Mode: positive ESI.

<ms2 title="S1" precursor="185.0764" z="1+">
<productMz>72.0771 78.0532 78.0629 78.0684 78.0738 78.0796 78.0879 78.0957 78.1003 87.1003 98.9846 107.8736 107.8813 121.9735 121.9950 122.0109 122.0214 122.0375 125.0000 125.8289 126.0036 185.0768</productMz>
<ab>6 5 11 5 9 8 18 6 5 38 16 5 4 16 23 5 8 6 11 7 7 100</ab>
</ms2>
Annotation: Ion formula C5H15NO4P+; adduct and structure open. What was isolated is the M+1 isotope of that ion. Retention 792 s.

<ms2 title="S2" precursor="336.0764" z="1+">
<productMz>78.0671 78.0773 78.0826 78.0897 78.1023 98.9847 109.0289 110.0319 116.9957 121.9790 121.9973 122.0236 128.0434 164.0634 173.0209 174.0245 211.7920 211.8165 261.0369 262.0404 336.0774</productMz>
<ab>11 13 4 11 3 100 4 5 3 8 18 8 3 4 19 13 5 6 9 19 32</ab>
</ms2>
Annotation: Likely formula C9H19O11P ([M+H]+, ion C9H20O11P+). Likely class: Glycerophospholipids. What was isolated is the M+1 isotope of that ion. Estimated probability 0.91. Retention 793 s.

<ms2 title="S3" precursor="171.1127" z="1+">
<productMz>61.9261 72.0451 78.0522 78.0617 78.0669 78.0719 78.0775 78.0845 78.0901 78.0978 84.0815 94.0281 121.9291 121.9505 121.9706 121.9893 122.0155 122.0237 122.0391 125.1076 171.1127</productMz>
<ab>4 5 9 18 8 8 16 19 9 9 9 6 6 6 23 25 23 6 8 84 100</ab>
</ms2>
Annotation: Likely formula C8H14N2O2 ([M+H]+, ion C8H15N2O2+). Retention 800 s.

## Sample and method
Species: Mus musculus
MS platform: Thermo Q Exactive HF hybrid Orbitrap
Treatment: DON (6-diazo-5-oxo-L-norleucine)
Material: cultured cells
Sample: chromatography: HILIC; SeQuant ZIC- pHILIC (150 x 2.1mm, 5um)
Dataset: Targeting Pancreatic Cancer Metabolic Dependencies through Glutamine Antagonism.
